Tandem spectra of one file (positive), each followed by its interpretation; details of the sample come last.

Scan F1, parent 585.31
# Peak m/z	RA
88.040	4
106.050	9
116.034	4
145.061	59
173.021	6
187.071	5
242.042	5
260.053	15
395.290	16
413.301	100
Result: Fragments with one fitting formula: 145.061 C5H9N2O3+, 106.050 C3H8NO3+. tR 5.9 min.

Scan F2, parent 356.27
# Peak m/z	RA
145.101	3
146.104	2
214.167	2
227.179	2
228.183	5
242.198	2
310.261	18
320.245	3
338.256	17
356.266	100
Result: Fragments with one fitting formula: 145.101 C11H13+. tR 5.9 min.

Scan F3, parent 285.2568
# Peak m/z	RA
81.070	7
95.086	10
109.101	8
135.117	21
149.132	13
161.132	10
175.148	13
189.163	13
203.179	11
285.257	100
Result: Fragments with one fitting formula: 161.132 C12H17+, 149.132 C11H17+, 135.117 C10H15+, 109.101 C8H13+, 95.086 C7H11+, 81.070 C6H9+. tR 6.2 min.

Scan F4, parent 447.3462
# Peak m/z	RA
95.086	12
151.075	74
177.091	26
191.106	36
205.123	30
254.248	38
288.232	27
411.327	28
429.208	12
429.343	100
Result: Fragments with one fitting formula: 95.086 C7H11+. tR 6.1 min.

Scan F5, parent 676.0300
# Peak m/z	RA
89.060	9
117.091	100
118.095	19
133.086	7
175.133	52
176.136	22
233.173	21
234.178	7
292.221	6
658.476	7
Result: Fragments with one fitting formula: 133.086 C6H13O3+, 117.091 C6H13O2+, 89.060 C4H9O2+. tR 5.9 min.

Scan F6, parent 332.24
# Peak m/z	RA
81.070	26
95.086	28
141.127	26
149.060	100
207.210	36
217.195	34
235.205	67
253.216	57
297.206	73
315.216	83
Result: Fragments with one fitting formula: 95.086 C7H11+, 81.070 C6H9+. tR 6.2 min.

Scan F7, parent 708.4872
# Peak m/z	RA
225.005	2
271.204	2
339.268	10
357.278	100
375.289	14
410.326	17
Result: No confident match or formula. tR 6.1 min.

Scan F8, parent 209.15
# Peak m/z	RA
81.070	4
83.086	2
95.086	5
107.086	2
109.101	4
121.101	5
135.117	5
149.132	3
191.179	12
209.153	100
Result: Fragments with one fitting formula: 83.086 C6H11+. tR 6.1 min.

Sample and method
Source: Homo sapiens
Instrument: Q Exactive
Sample metadata: material: feces; method: Q Exactive
Project: AMG SeedGrant
Accession: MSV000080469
